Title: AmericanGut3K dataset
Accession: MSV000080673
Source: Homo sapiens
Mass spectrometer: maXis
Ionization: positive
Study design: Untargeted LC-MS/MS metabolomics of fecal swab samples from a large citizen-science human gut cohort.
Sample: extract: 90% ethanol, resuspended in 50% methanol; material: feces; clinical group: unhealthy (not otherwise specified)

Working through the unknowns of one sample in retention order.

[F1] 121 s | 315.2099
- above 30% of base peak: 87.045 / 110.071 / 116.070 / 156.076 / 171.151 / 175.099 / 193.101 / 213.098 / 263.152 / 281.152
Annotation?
Low-mass fragments fit 116.070 C5H10NO2+, 110.071 C5H8N3+. Formula: undetermined. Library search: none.

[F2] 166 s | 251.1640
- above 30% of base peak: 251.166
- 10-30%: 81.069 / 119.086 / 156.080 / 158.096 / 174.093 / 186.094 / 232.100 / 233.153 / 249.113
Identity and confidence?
Mass differences fit H2O to 233.153. Low-mass fragments fit 119.086 C9H11+. Formula: undetermined. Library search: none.

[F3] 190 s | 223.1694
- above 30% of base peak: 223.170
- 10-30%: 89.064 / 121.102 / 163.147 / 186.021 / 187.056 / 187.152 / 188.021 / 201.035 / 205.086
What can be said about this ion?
Ion formula probably C14H23O2+.

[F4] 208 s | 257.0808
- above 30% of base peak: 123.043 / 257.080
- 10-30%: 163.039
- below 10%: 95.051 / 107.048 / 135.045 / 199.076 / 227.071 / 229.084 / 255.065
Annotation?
Tentatively Dihydrodaidzein, O=C1c2ccc(O)cc2OCC1c1ccc(O)cc1 or a related isomer (C15H12O4, [M+H]+). A better scan would help confirm this.
Fragment ions: 257.080: C15H13O4+ precursor; 227.071: C14H11O3+ (loss of CH2O); 199.076: C13H11O2+ (loss of C2H2O2); 163.039: C9H7O3+ (loss of C6H6O); 135.045: C8H7O2+; 123.043: C7H7O2+; 107.048: C7H7O+
Chance of each structure for C15H12O4 [M+H]+: 0.35 Dihydrodaidzein, O=C1c2ccc(O)cc2OCC1c1ccc(O)cc1; 0.04 Demethyl medicarpin, Oc1ccc2c(c1)OC1c3ccc(O)cc3OCC21; 0.61 not listed

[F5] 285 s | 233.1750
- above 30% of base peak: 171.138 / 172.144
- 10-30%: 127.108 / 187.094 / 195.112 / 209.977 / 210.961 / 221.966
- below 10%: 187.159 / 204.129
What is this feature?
Likely formula C12H24O4 ([M+H]+, ion C12H25O4+). Some main peaks are unassigned, so the spectrum may be mixed.

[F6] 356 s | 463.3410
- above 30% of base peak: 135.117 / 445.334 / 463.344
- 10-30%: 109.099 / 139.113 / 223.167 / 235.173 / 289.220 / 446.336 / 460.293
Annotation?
Ion formula probably C28H47O5+.
